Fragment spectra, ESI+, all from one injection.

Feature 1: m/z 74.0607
(74.061, 100)(C3H8NO+ precursor) (57.071, 3) (57.034, 16)(C3H5O+ (loss of NH3)) (56.050, 42)(C3H6N+ (loss of H2O))
Result: Ion formula probably C3H8NO+. Estimated probability 0.89. Elutes at 308 s.
Chance of each structure for C3H7NO [M+H]+: 2-aminoprop-2-en-1-ol, C=C(N)CO 0.15; N-Methylacetamide, CNC(C)=O 0.11; Propanamide, CCC(N)=O 0.09; 3-aminoprop-2-en-1-ol, NC=CCO 0.08; Aminoacetone, CC(=O)CN 0.07; other 0.50

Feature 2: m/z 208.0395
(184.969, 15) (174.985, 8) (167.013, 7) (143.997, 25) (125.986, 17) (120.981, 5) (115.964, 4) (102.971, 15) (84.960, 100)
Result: Likely inorganic or metal-containing ion. Estimated probability 0.80. Elutes at 309 s.

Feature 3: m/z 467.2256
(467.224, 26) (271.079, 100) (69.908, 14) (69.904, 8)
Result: Ranked ion formulas (unconfirmed): C22H36NaO9+ 0.11. Elutes at 309 s.

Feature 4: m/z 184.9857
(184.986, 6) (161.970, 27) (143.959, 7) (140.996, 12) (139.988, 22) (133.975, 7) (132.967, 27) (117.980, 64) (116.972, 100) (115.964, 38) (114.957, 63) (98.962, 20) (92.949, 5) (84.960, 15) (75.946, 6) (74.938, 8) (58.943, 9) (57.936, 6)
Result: Likely inorganic or metal-containing ion. Estimated probability 0.80. Elutes at 308 s.

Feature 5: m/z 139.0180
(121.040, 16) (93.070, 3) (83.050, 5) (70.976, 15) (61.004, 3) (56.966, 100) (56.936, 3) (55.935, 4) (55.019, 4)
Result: Likely calcium adduct ion: CaC4H7N2O+. A better scan would help confirm this. Estimated probability 0.90. Elutes at 309 s.

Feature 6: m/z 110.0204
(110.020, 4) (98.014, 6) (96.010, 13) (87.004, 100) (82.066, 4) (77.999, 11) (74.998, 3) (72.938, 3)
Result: Likely magnesium adduct ion: MgC2H4N3O+. A better scan would help confirm this. Estimated probability 0.90. Elutes at 306 s.

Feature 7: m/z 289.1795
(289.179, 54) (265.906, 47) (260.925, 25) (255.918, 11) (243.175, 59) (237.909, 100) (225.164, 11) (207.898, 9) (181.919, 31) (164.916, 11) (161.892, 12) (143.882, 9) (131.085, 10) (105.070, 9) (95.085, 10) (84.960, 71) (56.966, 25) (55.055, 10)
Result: Ion formula probably C18H25O3+. Some main peaks are unassigned, so the spectrum may be mixed. Elutes at 311 s.

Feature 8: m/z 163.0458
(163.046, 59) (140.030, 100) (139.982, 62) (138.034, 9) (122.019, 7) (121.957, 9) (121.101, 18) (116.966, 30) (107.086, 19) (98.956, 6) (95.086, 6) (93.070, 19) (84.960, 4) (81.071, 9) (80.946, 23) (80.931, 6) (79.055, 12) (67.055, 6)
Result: Unassigned. Elutes at 309 s.

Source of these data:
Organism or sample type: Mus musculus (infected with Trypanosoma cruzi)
MS platform: Q Exactive
Run details: treatment: carnitine; method: polar C18, positive mode, Q Exactive; material: blood plasma; health: acute Chagas disease; latitude and longitude as deposited: 35.19 N, 97.44 W; extract: methanol (100%)
Title: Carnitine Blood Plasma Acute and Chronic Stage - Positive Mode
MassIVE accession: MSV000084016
